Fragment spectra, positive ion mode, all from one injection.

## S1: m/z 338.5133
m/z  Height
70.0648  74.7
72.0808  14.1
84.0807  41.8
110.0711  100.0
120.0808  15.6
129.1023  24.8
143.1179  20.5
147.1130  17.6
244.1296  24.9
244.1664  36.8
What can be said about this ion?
By mass alone: 129.1023 C6H13N2O+, 110.0711 C5H8N3+, 84.0807 C5H10N+, 72.0808 C4H10N+, 70.0648 C4H8N+. Observed at 72 s.

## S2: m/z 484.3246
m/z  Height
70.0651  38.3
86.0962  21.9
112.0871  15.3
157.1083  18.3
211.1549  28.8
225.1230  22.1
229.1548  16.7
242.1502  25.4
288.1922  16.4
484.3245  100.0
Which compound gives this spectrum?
By mass alone: 157.1083 C6H13N4O+, 112.0871 C5H10N3+, 86.0962 C5H12N+, 70.0651 C4H8N+. Observed at 74 s.

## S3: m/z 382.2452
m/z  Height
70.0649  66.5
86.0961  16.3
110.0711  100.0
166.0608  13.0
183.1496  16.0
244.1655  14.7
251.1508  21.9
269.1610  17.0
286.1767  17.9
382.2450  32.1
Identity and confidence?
Peaks explained: 110.0711 C5H8N3+, 70.0649 C4H8N+. Tentatively CCC(C)C(NC(=O)C(Cc1cnc[nH]1)NC(=O)C(N)CC(C)C)C(=O)O or a related isomer (C18H31N5O4, [M+H]+). Observed at 81 s.

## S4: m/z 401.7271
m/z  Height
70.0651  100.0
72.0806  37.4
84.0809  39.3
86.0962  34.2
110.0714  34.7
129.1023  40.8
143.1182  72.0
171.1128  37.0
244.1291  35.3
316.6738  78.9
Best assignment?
By mass alone: 171.1128 C8H15N2O2+, 143.1182 C7H15N2O+, 129.1023 C6H13N2O+, 110.0714 C5H8N3+, 86.0962 C5H12N+, 84.0809 C5H10N+, 72.0806 C4H10N+, 70.0651 C4H8N+. Observed at 79 s.

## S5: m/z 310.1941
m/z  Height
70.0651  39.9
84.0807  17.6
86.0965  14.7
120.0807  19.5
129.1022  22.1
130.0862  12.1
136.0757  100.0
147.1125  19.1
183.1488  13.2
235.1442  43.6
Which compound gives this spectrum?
By mass alone: 136.0757 C8H10NO+, 129.1022 C6H13N2O+, 86.0965 C5H12N+, 84.0807 C5H10N+, 70.0651 C4H8N+. Observed at 77 s.

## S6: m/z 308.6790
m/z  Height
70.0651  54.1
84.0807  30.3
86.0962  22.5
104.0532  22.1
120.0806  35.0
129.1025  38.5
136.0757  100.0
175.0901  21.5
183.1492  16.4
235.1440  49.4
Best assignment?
By mass alone: 86.0962 C5H12N+, 84.0807 C5H10N+, 70.0651 C4H8N+. Observed at 76 s.

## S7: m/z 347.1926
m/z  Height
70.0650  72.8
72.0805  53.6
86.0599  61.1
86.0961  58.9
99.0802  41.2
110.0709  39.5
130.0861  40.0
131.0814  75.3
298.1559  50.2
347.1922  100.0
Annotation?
Tentative composition C14H27N4O6+. The call may need more than this one scan. Observed at 82 s.

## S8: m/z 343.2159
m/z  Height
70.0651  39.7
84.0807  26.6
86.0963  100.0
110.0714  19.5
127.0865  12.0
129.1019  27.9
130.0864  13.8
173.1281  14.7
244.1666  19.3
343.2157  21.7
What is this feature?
By mass alone: 173.1281 C8H17N2O2+, 130.0864 C6H12NO2+, 129.1019 C6H13N2O+, 127.0865 C6H11N2O+, 110.0714 C5H8N3+, 86.0963 C5H12N+, 84.0807 C5H10N+, 70.0651 C4H8N+. Observed at 80 s.

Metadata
Source: Burkholderia
Acquired on: impact
Medium: LB
Genotype: hmgA variant
Strain: Burkholderia cenocepacia K56-2
Extract: solid-phase extraction
Dataset: Burkholderia trimethoprim LB
